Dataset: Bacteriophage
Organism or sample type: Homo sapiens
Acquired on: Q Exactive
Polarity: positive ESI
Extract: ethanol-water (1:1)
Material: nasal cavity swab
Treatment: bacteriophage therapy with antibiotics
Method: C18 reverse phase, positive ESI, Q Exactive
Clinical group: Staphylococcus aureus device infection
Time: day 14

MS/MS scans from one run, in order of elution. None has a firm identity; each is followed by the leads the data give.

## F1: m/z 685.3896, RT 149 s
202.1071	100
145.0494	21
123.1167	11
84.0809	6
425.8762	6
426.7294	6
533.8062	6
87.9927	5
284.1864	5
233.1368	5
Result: Best ion formula, uncertain: C34H57N2O12+.
Peaks: 84.0809 C5H10N+ | 123.1167 C9H15+ | 145.0494 C6H9O4+ | 202.1071 C9H16NO4+ | 284.1864 C15H26NO4+
Candidates for C34H56N2O12 [M+H]+, with the chance of each: CC1(C)CC(OC(=O)CCC(=O)OC2CC(C)(C)N(CCOC(=O)CCC(=O)O)C(C)(C)C2)CC(C)(C)N1CCOC(=O)CCC(=O)O (in silico), p=0.19 | other, p=0.81

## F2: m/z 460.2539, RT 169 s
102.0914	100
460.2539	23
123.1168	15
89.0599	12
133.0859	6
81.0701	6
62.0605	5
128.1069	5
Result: Tentative formulas, best first: C22H38NO9+ 0.87. If C22H38NO9+: main product ions: 133.0859 C6H13O3+, 123.1168 C9H15+, 89.0599 C4H9O2+, 81.0701 C6H9+. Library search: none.

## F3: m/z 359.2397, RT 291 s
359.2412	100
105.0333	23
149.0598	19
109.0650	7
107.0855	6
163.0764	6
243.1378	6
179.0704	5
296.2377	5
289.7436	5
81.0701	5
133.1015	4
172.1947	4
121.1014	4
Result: Composition C17H36NaO6+; not identified further. This ion alone may not settle the call.

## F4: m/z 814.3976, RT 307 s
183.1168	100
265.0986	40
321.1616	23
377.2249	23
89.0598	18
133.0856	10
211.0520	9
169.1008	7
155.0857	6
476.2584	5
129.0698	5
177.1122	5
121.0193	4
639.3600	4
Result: By mass alone: 169.1008 C13H13+, 155.0857 C12H11+, 133.0856 C6H13O3+, 89.0598 C4H9O2+. Possible markers: 89.0598 (polyethylene glycol unit). Formula: undetermined. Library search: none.

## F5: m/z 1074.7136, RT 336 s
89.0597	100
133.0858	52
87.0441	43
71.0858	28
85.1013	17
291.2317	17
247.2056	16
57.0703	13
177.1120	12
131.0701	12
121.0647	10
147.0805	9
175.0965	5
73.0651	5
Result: By mass alone: 133.0858 C6H13O3+, 131.0701 C6H11O3+, 121.0647 C8H9O+, 89.0597 C4H9O2+, 87.0441 C4H7O2+, 85.1013 C6H13+, 73.0651 C4H9O+, 71.0858 C5H11+, 57.0703 C4H9+. Possible markers: 133.0858 (polyethylene glycol unit), 89.0597 (polyethylene glycol unit). Formula: undetermined. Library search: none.

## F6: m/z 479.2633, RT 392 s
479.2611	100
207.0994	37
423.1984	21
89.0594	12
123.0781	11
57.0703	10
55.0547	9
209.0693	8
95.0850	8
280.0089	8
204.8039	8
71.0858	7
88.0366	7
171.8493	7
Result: By mass alone: 95.0850 C7H11+, 89.0594 C4H9O2+, 71.0858 C5H11+, 57.0703 C4H9+, 55.0547 C4H7+. Possible markers: 89.0594 (polyethylene glycol unit). Formula: undetermined. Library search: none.
